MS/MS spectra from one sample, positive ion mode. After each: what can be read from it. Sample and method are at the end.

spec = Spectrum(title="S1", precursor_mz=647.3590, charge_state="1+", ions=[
    (615.3311, 1.00, "C39H43N4O3+ (loss of CH4O)"),
    (630.3438, 0.33),
    (315.1782, 0.30),
    (583.2961, 0.22, "C39H39N2O3+ (loss of CH8N2O)"),
    (551.2438, 0.15),
    (553.2952, 0.11, "C37H37N4O+ (loss of C3H10O3)"),
    (283.1563, 0.11),
    (597.3177, 0.11, "C39H41N4O2+ (loss of CH6O2)"),
    (207.0963, 0.09),
    (629.3350, 0.09),
    (629.8640, 0.07),
    (552.9497, 0.07),
    (608.7352, 0.06),
    (614.7224, 0.06),
    (222.1059, 0.06),
    (316.1855, 0.06),
    (269.1335, 0.05, "C21H17+"),
    (551.2774, 0.05, "C37H35N4O+ (loss of C3H12O3)")
])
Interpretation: Ion formula probably C40H47N4O4+. A better scan would help confirm this. (p = 0.88). Retention 3.1 min.
Ranked candidates for C40H46N4O4 [M+H]+: CCC12C=CCN3CCC4(c5ccccc5NC45OC4(CC)CC67CC(C(=O)OC)=C8Nc9ccccc9C8(CCN6C4C5C1)C7O)C32 (0.15); CCC12CC34CC(C(=O)OC)=C5Nc6ccccc6C56CCN3C1C1CC3(C(C)O)CCCN5CCC7(c8ccccc8N(C64)C17O2)C53 (in silico) (0.03); something else (0.82)

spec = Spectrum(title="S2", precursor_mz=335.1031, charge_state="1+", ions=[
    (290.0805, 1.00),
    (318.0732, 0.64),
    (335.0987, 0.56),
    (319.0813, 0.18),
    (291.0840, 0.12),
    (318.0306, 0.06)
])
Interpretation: Precursor loses CH3NO to 290.0805. Tentative formulas, best first: C19H15N2O4+ 0.71; C11H19N4O6S+ 0.18. Under C19H15N2O4+: fragment formulas: 318.0732 C19H12NO4+, 290.0805 C18H12NO3+. Retention 3.2 min.

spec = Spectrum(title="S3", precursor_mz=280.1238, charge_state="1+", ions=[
    (148.0612, 1.00, "C6H6N5+"),
    (121.0513, 0.66, "C5H5N4+"),
    (164.0134, 0.66),
    (138.0131, 0.49, "C7H6OS+•"),
    (196.0660, 0.45),
    (179.0337, 0.23),
    (139.0134, 0.21),
    (123.0643, 0.15),
    (232.0577, 0.12),
    (138.0408, 0.07),
    (148.1581, 0.07)
])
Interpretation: Ion C12H18N5OS+, likely [M+H]+ of C12H17N5OS; structure open. A better scan would help confirm this. (p = 0.80). Retention 2.5 min.
Ranked candidates for C12H17N5OS [M+H]+: N-methyl-2-methylsulfanyl-9-(oxan-2-yl)purin-6-amine, CNc1nc(SC)nc2c1ncn2C1CCCCO1 (0.11); CSc1nc(NCC=C(C)CO)c2c(ncn2C)n1 (0.06); something else (0.83)

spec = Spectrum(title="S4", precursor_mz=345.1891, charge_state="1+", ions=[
    (163.0717, 1.00),
    (177.0894, 0.54),
    (177.0648, 0.25, "C9H9N2O2+"),
    (163.1298, 0.07),
    (177.1481, 0.05, "C9H21O3+")
])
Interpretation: Ion formula probably C13H25N6O5+. Another ion of the same compound would help confirm this. (p = 0.74). Retention 2.4 min.

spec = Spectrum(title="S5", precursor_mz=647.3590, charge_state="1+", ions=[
    (177.0877, 1.00, "C6H13N2O4+"),
    (163.0742, 0.91, "C10H11O2+"),
    (195.0995, 0.82, "C9H13N3O2+•"),
    (208.1039, 0.46),
    (207.1021, 0.39, "C12H15O3+"),
    (178.0955, 0.29),
    (240.1242, 0.24, "C12H18NO4+"),
    (164.0679, 0.23, "C7H8N4O+•"),
    (209.1218, 0.15),
    (237.7535, 0.10),
    (208.1391, 0.10),
    (195.1309, 0.08),
    (286.1683, 0.08),
    (206.0219, 0.07),
    (207.2230, 0.05)
])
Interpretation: Ion formula probably C40H47N4O4+. A better scan would help confirm this. (p = 0.79). Retention 3.1 min.
Ranked candidates for C40H46N4O4 [M+H]+: CCC12C=CCN3CCC4(c5ccccc5NC45OC4(CC)CC67CC(C(=O)OC)=C8Nc9ccccc9C8(CCN6C4C5C1)C7O)C32 (0.13); something else (0.87)

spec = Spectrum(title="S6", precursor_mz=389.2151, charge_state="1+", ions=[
    (207.1000, 1.00),
    (283.1490, 0.58, "C11H19N6O3+"),
    (177.0871, 0.47),
    (253.1275, 0.10, "C11H17N4O3+"),
    (284.1520, 0.07),
    (207.1463, 0.06),
    (223.1274, 0.06, "C8H19N2O5+")
])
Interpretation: Ion C15H29N6O6+, likely [M+H]+ of C15H28N6O6; structure open. (p = 0.74). Retention 2.9 min.
Ranked candidates for C15H28N6O6 [M+H]+: COCN(COC)c1nc(N(COC)COC)nc(N2COC(C)OC2)n1 (0.09); COCN(CC=O)c1nc(N(COC)COC)nc(N(COC)COC)n1 (0.06); something else (0.85)

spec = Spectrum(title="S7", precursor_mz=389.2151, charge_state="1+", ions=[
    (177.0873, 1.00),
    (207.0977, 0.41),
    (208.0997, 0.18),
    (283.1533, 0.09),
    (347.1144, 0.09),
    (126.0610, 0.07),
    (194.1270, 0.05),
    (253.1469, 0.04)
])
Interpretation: Ion C15H29N6O6+, likely [M+H]+ of C15H28N6O6; structure open. (p = 0.85). Retention 2.9 min.
Ranked candidates for C15H28N6O6 [M+H]+: COCN(COC)c1nc(N(COC)COC)nc(N2COC(C)OC2)n1 (0.10); COCN(COC)c1nc(N(COC)COC)nc(N(COC)C(C)=O)n1 (in silico) (0.03); something else (0.87)

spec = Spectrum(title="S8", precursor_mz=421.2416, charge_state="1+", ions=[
    (207.0999, 1.00),
    (177.0881, 1.00, "C7H9N6+"),
    (283.1495, 0.28, "C10H23N2O7+"),
    (208.0993, 0.11, "C14H12N2+•"),
    (329.1938, 0.06, "C13H25N6O4+ (loss of C3H8O3)"),
    (284.1527, 0.04)
])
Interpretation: [M+H]+ of C16H32N6O7, probably COCOCN(COC)c1nc(N(COC)COC)nc(N(COC)COC)n1. Likely class: Organonitrogen compounds. (p = 0.76). Retention 2.9 min.
Ranked candidates for C16H32N6O7 [M+H]+: COCOCN(COC)c1nc(N(COC)COC)nc(N(COC)COC)n1 (0.76); something else (0.24)

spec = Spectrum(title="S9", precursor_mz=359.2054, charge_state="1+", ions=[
    (177.0875, 1.00),
    (123.0663, 0.15, "C5H7N4+"),
    (110.0693, 0.14),
    (121.0510, 0.12, "C5H5N4+"),
    (148.0641, 0.07),
    (178.0824, 0.06, "C5H12N3O4+"),
    (107.0446, 0.04, "C2H7N2O3+")
])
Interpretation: The ion is C14H27N6O5+. Likely class: Organonitrogen compounds. A better scan would help confirm this. (p = 0.95). Retention 2.7 min.
Ranked candidates for C14H28N6O6 [M+H-H2O]+: COCN(CO)c1nc(N(COC)COC)nc(N(COC)COC)n1 (0.30); something else (0.70)

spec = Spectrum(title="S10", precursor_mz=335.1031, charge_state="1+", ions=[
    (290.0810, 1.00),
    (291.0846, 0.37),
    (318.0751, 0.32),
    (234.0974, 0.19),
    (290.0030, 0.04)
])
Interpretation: Precursor loses NH3 to 318.0751, CH3NO to 290.0810. Retention 3.2 min.

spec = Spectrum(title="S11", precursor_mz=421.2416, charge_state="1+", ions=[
    (177.0886, 1.00, "C7H9N6+"),
    (207.0989, 0.91, "C8H11N6O+"),
    (283.1516, 0.34),
    (208.1001, 0.15),
    (329.1931, 0.10, "C13H25N6O4+ (loss of C3H8O3)"),
    (253.1414, 0.04)
])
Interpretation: [M+H]+ of C16H32N6O7, probably COCOCN(COC)c1nc(N(COC)COC)nc(N(COC)COC)n1. Likely class: Organonitrogen compounds. (p = 0.76). Retention 2.9 min.
Ranked candidates for C16H32N6O7 [M+H]+: COCOCN(COC)c1nc(N(COC)COC)nc(N(COC)COC)n1 (0.76); something else (0.24)

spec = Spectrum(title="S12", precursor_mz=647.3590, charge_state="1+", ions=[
    (615.3316, 1.00, "C39H43N4O3+ (loss of CH4O)"),
    (583.3073, 0.32, "C38H39N4O2+ (loss of C2H8O2)"),
    (207.0989, 0.20, "C10H13N3O2+•"),
    (301.1595, 0.19, "C22H21O+"),
    (553.2803, 0.19),
    (616.3287, 0.18),
    (225.1076, 0.16),
    (584.2993, 0.16, "C39H40N2O3+•"),
    (359.2081, 0.13, "C19H27N4O3+"),
    (570.3160, 0.09),
    (597.3203, 0.07, "C39H41N4O2+ (loss of CH6O2)"),
    (585.3215, 0.07, "C38H41N4O2+ (loss of C2H6O2)"),
    (611.8820, 0.07),
    (615.5974, 0.05),
    (615.4075, 0.05),
    (283.1465, 0.05, "C22H19+"),
    (551.2902, 0.04, "C35H39N2O4+ (loss of C5H8N2)")
])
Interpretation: Ion formula probably C40H47N4O4+. A better scan would help confirm this. (p = 0.78). Retention 3.1 min.

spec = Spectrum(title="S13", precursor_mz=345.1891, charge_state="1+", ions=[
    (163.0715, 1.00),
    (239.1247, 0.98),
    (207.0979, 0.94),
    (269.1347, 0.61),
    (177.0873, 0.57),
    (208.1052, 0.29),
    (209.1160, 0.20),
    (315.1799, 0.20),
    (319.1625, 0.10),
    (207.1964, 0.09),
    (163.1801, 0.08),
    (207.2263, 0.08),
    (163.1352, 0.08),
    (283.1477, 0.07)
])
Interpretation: Unknown. Retention 2.5 min.

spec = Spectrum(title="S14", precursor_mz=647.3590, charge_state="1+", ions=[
    (615.3323, 1.00, "C39H43N4O3+ (loss of CH4O)"),
    (585.3228, 0.40, "C38H41N4O2+ (loss of C2H6O2)"),
    (616.3316, 0.31),
    (475.2217, 0.23, "C31H29N3O2+•"),
    (283.1497, 0.15, "C22H19+"),
    (583.3030, 0.13, "C38H39N4O2+ (loss of C2H8O2)"),
    (315.1790, 0.12, "C17H23N4O2+"),
    (551.2761, 0.11),
    (315.9139, 0.07),
    (598.3392, 0.07),
    (611.5980, 0.07),
    (359.2199, 0.07),
    (267.7276, 0.06),
    (629.3058, 0.06),
    (597.3285, 0.06),
    (553.3094, 0.05),
    (586.3329, 0.04)
])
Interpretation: Ion formula probably C40H47N4O4+. A better scan would help confirm this. (p = 0.88). Retention 3.1 min.
Ranked candidates for C40H46N4O4 [M+H]+: CCC12C=CCN3CCC4(c5ccccc5NC45OC4(CC)CC67CC(C(=O)OC)=C8Nc9ccccc9C8(CCN6C4C5C1)C7O)C32 (0.15); CCC12CC34CC(C(=O)OC)=C5Nc6ccccc6C56CCN3C1C1CC3(C(C)O)CCCN5CCC7(c8ccccc8N(C64)C17O2)C53 (in silico) (0.03); something else (0.82)

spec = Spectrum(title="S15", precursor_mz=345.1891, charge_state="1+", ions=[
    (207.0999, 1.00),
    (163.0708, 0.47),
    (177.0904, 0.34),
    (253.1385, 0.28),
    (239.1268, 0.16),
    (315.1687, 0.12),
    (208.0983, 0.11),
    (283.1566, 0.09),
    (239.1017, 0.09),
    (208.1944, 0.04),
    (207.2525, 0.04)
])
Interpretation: Not annotated. Retention 2.5 min.

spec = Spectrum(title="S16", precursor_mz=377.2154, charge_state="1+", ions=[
    (177.0880, 1.00, "C7H9N6+"),
    (163.0742, 0.57, "C10H11O2+"),
    (136.0585, 0.13),
    (148.0532, 0.09),
    (128.0799, 0.08),
    (163.1037, 0.07),
    (191.1009, 0.05)
])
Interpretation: [M+H]+ of C14H28N6O6, probably COCN(CO)c1nc(N(COC)COC)nc(N(COC)COC)n1. (p = 0.77). Retention 2.4 min.
Ranked candidates for C14H28N6O6 [M+H]+: COCN(CO)c1nc(N(COC)COC)nc(N(COC)COC)n1 (0.77); COCN(COC)c1nc(N(COC)COC)nc(N(COC)OC)n1 (0.05); something else (0.18)

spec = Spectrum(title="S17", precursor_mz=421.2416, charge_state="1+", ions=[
    (283.1514, 1.00),
    (207.0983, 0.40),
    (359.2044, 0.35, "C14H27N6O5+ (*CN(COC)c1nc(N(COC)COC)nc(N(COC)COC)n1)"),
    (284.1545, 0.11),
    (177.0880, 0.09),
    (329.1928, 0.07, "C13H25N6O4+ (loss of C3H8O3)"),
    (253.1407, 0.06, "C9H21N2O6+"),
    (208.0964, 0.05, "C11H14NO3+")
])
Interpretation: [M+H]+ of C16H32N6O7, probably COCOCN(COC)c1nc(N(COC)COC)nc(N(COC)COC)n1. Likely class: Organonitrogen compounds. (p = 0.74). Retention 2.9 min.
Ranked candidates for C16H32N6O7 [M+H]+: COCOCN(COC)c1nc(N(COC)COC)nc(N(COC)COC)n1 (0.74); something else (0.26)

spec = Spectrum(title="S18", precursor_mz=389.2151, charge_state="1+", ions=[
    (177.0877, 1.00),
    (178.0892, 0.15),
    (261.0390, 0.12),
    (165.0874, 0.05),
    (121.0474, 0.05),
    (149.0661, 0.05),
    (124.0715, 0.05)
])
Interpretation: Ion C15H29N6O6+, likely [M+H]+ of C15H28N6O6; structure open. A better scan would help confirm this. (p = 0.71). Retention 2.9 min.
Ranked candidates for C15H28N6O6 [M+H]+: COCN(COC)c1nc(N(COC)COC)nc(N2COC(C)OC2)n1 (0.07); COCN(CC=O)c1nc(N(COC)COC)nc(N(COC)COC)n1 (0.05); something else (0.88)

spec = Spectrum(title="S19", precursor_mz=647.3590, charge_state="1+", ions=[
    (207.0970, 1.00),
    (177.0861, 0.57, "C6H13N2O4+"),
    (209.1143, 0.26),
    (163.0708, 0.19, "C5H11N2O4+"),
    (195.0926, 0.16, "C13H11N2+"),
    (253.1417, 0.14),
    (177.1432, 0.08),
    (267.2228, 0.07, "C8H27N8O2+"),
    (208.1125, 0.06, "C15H14N+"),
    (177.1571, 0.06),
    (176.2266, 0.05),
    (207.1663, 0.04)
])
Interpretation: Ion formula probably C24H47N12O9+. (p = 0.54). Retention 3.1 min.
Ranked candidates for C24H46N12O9 [M+H]+: COCN(COC)c1nc(NCOCNc2nc(N(COC)COC)nc(N(COC)COC)n2)nc(N(COC)COC)n1 (0.32); something else (0.68)

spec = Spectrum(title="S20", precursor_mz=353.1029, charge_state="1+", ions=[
    (311.0907, 1.00, "C18H15O5+ (loss of C2H2O)"),
    (335.0910, 0.91, "C20H15O5+ (loss of H2O)"),
    (353.1005, 0.82, "C20H17O6+ precursor"),
    (293.0421, 0.11, "C17H9O5+ (loss of C3H8O)"),
    (336.0931, 0.11),
    (255.0667, 0.08),
    (311.0344, 0.06),
    (294.0786, 0.05),
    (312.0720, 0.05),
    (255.0378, 0.04)
])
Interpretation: [M+H]+ of C20H16O6; a weak lead is COc1cccc2c1C(=O)c1c(O)cc3c(c1C2=O)C(=O)CC(C)(O)C3 or something close to it. A better scan would help confirm this. (p = 0.54). Retention 3.2 min.
Ranked candidates for C20H16O6 [M+H]+: COc1cccc2c1C(=O)c1c(O)cc3c(c1C2=O)C(=O)CC(C)(O)C3 (0.39); CCC1(O)CC(=O)c2c(cc(O)c3c2C(=O)c2cccc(O)c2C3=O)C1 (0.18); something else (0.43)

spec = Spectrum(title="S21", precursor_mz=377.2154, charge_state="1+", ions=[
    (177.0886, 1.00, "C7H9N6+"),
    (163.0730, 0.66, "C6H7N6+"),
    (179.0901, 0.16, "C7H15O5+"),
    (178.0870, 0.14, "C10H12NO2+"),
    (236.1729, 0.09),
    (177.0558, 0.07),
    (177.0327, 0.05),
    (148.0593, 0.05, "C5H10NO4+"),
    (177.2222, 0.04)
])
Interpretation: [M+H]+ of C14H28N6O6, probably COCN(CO)c1nc(N(COC)COC)nc(N(COC)COC)n1. (p = 0.77). Retention 2.5 min.
Ranked candidates for C14H28N6O6 [M+H]+: COCN(CO)c1nc(N(COC)COC)nc(N(COC)COC)n1 (0.77); COCN(COC)c1nc(N(COC)COC)nc(N(COC)OC)n1 (0.05); something else (0.18)

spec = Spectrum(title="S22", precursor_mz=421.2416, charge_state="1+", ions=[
    (283.1516, 1.00),
    (359.2037, 0.39, "C14H27N6O5+ (*CN(COC)c1nc(N(COC)COC)nc(N(COC)COC)n1)"),
    (207.0993, 0.39, "C8H11N6O+"),
    (177.0892, 0.15),
    (284.1537, 0.12),
    (329.1879, 0.06)
])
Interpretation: [M+H]+ of C16H32N6O7, probably COCOCN(COC)c1nc(N(COC)COC)nc(N(COC)COC)n1. Likely class: Organonitrogen compounds. (p = 0.74). Retention 2.9 min.
Ranked candidates for C16H32N6O7 [M+H]+: COCOCN(COC)c1nc(N(COC)COC)nc(N(COC)COC)n1 (0.74); something else (0.26)

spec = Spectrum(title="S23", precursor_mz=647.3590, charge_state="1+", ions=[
    (283.1436, 1.00, "C17H19N2O2+"),
    (553.2999, 0.76, "C39H39NO2+•"),
    (225.1067, 0.57),
    (315.1846, 0.49, "C22H23N2+"),
    (583.3058, 0.40, "C38H39N4O2+ (loss of C2H8O2)"),
    (359.1976, 0.38),
    (301.1537, 0.34, "C17H21N2O3+"),
    (253.1388, 0.34),
    (345.1877, 0.32),
    (329.1821, 0.31),
    (615.3177, 0.30),
    (521.2538, 0.28),
    (554.2812, 0.25, "C37H36N3O2+ (loss of C3H11NO2)"),
    (207.1001, 0.24),
    (301.1899, 0.17, "C18H25N2O2+"),
    (629.3519, 0.16, "C40H45N4O3+ (loss of H2O)"),
    (359.2309, 0.14, "C21H31N2O3+"),
    (551.2812, 0.11, "C37H35N4O+ (loss of C3H12O3)")
])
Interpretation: Ion C40H47N4O4+, likely [M+H]+ of C40H46N4O4; structure open. A better scan would help confirm this. (p = 0.76). Retention 3.1 min.
Ranked candidates for C40H46N4O4 [M+H]+: CCC12C=CCN3CCC4(c5ccccc5NC45OC4(CC)CC67CC(C(=O)OC)=C8Nc9ccccc9C8(CCN6C4C5C1)C7O)C32 (0.15); CCC12CC34CC(C(=O)OC)=C5Nc6ccccc6C56CCN3C1C1CC3(C(C)O)CCCN5CCC7(c8ccccc8N(C64)C17O2)C53 (in silico) (0.03); something else (0.82)

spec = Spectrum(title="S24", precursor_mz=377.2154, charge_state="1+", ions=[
    (207.0982, 1.00),
    (269.1360, 0.73, "C12H19N3O4+•"),
    (283.1497, 0.70, "C11H19N6O3+ (loss of C3H10O3)"),
    (345.1871, 0.50, "C13H25N6O5+ (loss of CH4O)"),
    (163.0726, 0.44, "C6H7N6+"),
    (239.1245, 0.34, "C8H19N2O6+"),
    (285.1650, 0.16, "C11H21N6O3+ (loss of C3H8O3)"),
    (177.0883, 0.14, "C7H9N6+"),
    (193.0812, 0.10, "C6H13N2O5+"),
    (164.0733, 0.09),
    (315.1732, 0.08),
    (284.1496, 0.08),
    (270.1408, 0.08),
    (178.0807, 0.07),
    (332.0370, 0.05),
    (180.0833, 0.04),
    (359.2065, 0.04)
])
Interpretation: [M+H]+ of C14H28N6O6, probably COCN(CO)c1nc(N(COC)COC)nc(N(COC)COC)n1. Likely class: Organonitrogen compounds. (p = 0.76). Retention 2.5 min.
Ranked candidates for C14H28N6O6 [M+H]+: COCN(CO)c1nc(N(COC)COC)nc(N(COC)COC)n1 (0.76); COCN(COC)c1nc(N(COC)COC)nc(N(COC)OC)n1 (0.05); something else (0.19)

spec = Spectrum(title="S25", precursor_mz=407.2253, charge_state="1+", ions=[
    (177.0880, 1.00),
    (163.0713, 0.36),
    (151.0803, 0.20),
    (209.1150, 0.17, "C8H13N6O+"),
    (165.0905, 0.05, "C10H13O2+"),
    (177.2270, 0.05),
    (164.0712, 0.04, "C9H10NO2+")
])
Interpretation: Ion C15H31N6O7+, likely [M+H]+ of C15H30N6O7; structure open. A better scan would help confirm this. (p = 0.70). Retention 2.6 min.
Ranked candidates for C15H30N6O7 [M+H]+: COCOCN(COC)c1nc(N(CO)COC)nc(N(COC)COC)n1 (0.31); something else (0.69)

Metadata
Organism: Salinispora vitiensis
Acquired on: 6520 Quadrupole Time-of-Flight LC/MS
Extract: ethyl acetate
Setting: isolation site: Fiji
Medium: A1 medium
Time: day 12
Strain: CNT_148
Project: Salinispora chemotyping project
